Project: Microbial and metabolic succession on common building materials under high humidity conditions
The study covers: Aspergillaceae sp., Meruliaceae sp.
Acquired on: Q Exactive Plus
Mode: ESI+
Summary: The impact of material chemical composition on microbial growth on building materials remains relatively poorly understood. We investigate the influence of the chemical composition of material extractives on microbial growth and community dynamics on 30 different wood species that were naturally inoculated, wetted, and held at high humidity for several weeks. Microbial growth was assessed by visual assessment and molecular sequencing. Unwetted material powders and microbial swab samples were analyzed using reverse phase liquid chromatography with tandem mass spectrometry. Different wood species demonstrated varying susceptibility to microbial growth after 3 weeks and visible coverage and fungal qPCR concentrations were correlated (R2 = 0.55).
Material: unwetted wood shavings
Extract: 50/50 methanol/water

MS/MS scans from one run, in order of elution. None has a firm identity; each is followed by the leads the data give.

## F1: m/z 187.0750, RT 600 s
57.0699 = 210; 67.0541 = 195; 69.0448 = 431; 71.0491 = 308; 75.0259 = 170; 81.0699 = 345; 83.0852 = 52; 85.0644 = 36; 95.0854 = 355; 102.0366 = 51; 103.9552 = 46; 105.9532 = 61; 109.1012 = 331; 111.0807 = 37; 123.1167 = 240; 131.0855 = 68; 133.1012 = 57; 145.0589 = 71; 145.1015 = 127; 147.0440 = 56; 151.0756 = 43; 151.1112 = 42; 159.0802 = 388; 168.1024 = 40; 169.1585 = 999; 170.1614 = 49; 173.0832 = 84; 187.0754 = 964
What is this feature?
Composition C12H11O2+; not identified further. Possibly formed in the source.

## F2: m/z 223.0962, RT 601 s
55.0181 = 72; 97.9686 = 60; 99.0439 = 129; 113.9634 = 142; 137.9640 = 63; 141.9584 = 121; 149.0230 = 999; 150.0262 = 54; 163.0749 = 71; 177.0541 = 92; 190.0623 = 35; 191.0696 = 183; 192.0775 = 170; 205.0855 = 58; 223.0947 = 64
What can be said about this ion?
Tentatively Diethyl phthalate, CCOC(=O)c1ccccc1C(=O)OCC (C12H14O4, [M+H]+). Class: Benzene and substituted derivatives.
Peak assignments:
55.0181 = C3H3O+
99.0439 = C5H7O2+
149.0230 = C8H5O3+
163.0749 = C10H11O2+
177.0541 = C10H9O3+
191.0696 = C11H11O3+
192.0775 = C11H12O3+•
205.0855 = C12H13O3+
223.0947 = C12H15O4+ precursor
Structure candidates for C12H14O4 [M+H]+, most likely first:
60% Diethyl phthalate, CCOC(=O)c1ccccc1C(=O)OCC
40% other

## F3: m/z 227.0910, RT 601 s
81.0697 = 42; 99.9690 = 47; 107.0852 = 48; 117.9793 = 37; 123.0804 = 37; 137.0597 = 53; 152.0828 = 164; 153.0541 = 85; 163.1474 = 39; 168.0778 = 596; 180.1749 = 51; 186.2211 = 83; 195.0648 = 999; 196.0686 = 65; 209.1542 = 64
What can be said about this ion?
Likely Methyl 3,4,5-trimethoxybenzoate, COC(=O)c1cc(OC)c(OC)c(OC)c1 (C11H14O5, [M+H]+). Class: Benzene and substituted derivatives.
Peak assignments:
81.0697 = C6H9+
107.0852 = C8H11+
137.0597 = C8H9O2+
152.0828 = C9H12O2+•
153.0541 = C8H9O3+
168.0778 = C9H12O3+•
195.0648 = C10H11O4+
Structure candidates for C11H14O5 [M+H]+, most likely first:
71% Methyl 3,4,5-trimethoxybenzoate, COC(=O)c1cc(OC)c(OC)c(OC)c1
5% COC=C1C=C(OC)C(OC)=C1C(=O)OC
24% other

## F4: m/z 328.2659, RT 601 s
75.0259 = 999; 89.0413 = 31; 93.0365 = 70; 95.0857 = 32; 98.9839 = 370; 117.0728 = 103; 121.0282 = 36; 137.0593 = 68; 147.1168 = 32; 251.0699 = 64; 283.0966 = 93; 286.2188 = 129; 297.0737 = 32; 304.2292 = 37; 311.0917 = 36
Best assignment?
Best ion formula, uncertain: C19H38NOS+. A better scan would help confirm this.
Peak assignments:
75.0259 = C3H7S+
93.0365 = C3H9OS+
117.0728 = C6H13S+
286.2188 = C16H32NOS+

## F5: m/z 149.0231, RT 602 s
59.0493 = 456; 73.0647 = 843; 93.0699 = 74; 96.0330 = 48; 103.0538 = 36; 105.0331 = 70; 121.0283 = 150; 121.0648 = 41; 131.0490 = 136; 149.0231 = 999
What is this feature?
Composition C8H5O3+; not identified further. Possibly formed in the source. Much of the strong signal is not assigned to this ion.

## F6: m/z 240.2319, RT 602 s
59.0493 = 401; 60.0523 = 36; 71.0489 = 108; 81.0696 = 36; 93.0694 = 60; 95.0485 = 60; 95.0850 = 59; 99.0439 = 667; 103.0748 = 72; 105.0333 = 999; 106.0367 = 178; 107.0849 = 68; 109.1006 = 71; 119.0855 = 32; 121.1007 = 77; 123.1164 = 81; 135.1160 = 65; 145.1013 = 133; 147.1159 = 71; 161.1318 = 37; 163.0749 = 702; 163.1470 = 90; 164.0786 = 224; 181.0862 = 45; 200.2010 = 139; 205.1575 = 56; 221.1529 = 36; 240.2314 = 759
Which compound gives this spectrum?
Ion C15H30NO+, likely [M+NH4]+ of C15H26O; structure open.

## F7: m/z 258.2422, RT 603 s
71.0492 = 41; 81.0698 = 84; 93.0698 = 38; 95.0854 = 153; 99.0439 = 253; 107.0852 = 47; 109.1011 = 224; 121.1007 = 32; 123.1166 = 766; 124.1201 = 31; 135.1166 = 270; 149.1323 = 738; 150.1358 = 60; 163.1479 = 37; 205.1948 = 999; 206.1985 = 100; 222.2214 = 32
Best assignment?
Tentatively CC(C)(O)C1CCC2(C)CCCC(C)(O)C2C1 (C15H28O2, [M+NH4]+).
Peak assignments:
71.0492 = C4H7O+
81.0698 = C6H9+
95.0854 = C7H11+
99.0439 = C5H7O2+
107.0852 = C8H11+
109.1011 = C8H13+
123.1166 = C9H15+
135.1166 = C10H15+
205.1948 = C15H25+
Structure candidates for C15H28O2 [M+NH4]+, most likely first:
64% CC(C)(O)C1CCC2(C)CCCC(C)(O)C2C1
5% Auberganol, CC1C(O)CCC2(C)CCC(C(C)(C)O)CC12
4% Cyclonerodiol, CC(C)=CCCC(C)(O)C1CCC(C)(O)C1C
27% other

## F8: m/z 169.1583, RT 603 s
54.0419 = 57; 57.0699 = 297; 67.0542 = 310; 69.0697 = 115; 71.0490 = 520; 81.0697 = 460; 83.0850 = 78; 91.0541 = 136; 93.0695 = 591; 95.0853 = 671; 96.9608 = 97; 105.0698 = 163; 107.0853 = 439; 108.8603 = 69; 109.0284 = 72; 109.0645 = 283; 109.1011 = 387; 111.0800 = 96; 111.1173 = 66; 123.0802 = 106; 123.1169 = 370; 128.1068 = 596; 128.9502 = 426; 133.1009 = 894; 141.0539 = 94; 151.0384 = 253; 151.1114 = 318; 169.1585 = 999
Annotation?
Ion C11H21O+, likely [M+H]+ of C11H20O; structure open.
